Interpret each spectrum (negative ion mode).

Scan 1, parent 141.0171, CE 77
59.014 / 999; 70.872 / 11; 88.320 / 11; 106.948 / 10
Best ion formula, uncertain: C4H6NaO4-. This ion alone may not settle the call. RT 4.5 min.
Peak formulas, by exact mass: m/z 59.014 C2H3O2-

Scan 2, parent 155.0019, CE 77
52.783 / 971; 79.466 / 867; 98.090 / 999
Best ion formula, uncertain: C3H7O5S-. A better scan would help confirm this. Some main peaks are unassigned, so the spectrum may be mixed. RT 4.5 min.

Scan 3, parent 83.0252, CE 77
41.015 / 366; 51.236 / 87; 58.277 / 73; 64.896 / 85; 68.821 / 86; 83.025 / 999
C3H3N2O-; most likely C3H4N2O as [M-H]-. No structure assigned. A better scan would help confirm this. RT 4.5 min.
Structure candidates for C3H4N2O [M-H]-, most likely first: Cyanoacetamide, N#CCC(N)=O, p=0.26 | 1,3-Dihydroimidazol-2-one, O=c1[nH]cc[nH]1, p=0.05 | something else, p=0.69

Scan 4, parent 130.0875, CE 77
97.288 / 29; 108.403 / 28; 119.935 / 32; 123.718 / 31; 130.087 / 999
Ion formula C6H12NO2-; adduct and structure open. A better scan would help confirm this. RT 4.5 min.

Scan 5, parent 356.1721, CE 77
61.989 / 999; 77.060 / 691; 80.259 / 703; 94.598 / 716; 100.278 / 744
Best ion formula, uncertain: C17H26NO7-. A better scan would help confirm this. Some main peaks are unassigned, so the spectrum may be mixed. RT 4.5 min.

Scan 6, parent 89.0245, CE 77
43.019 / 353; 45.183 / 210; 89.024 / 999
Ion formula C3H5O3-; adduct and structure open. A better scan would help confirm this. RT 4.5 min.
Peak formulas, by exact mass: m/z 89.024 precursor | m/z 43.019 C2H3O-

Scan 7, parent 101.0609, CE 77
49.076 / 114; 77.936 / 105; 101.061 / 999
Ion formula C5H9O2-; adduct and structure open. A better scan would help confirm this. RT 4.5 min.

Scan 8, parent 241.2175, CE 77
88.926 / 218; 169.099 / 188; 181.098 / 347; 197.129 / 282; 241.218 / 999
Ion formula C15H29O2-; adduct and structure open. The spectrum may be mixed. RT 4.5 min.

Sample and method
Source: Escherichia coli
Mass spectrometer: Thermo Orbitrap Exploris 240
Material: bacterial cell pellet
Time: 0 h
Dose: 4x MIC
Strain: clinical isolate
Data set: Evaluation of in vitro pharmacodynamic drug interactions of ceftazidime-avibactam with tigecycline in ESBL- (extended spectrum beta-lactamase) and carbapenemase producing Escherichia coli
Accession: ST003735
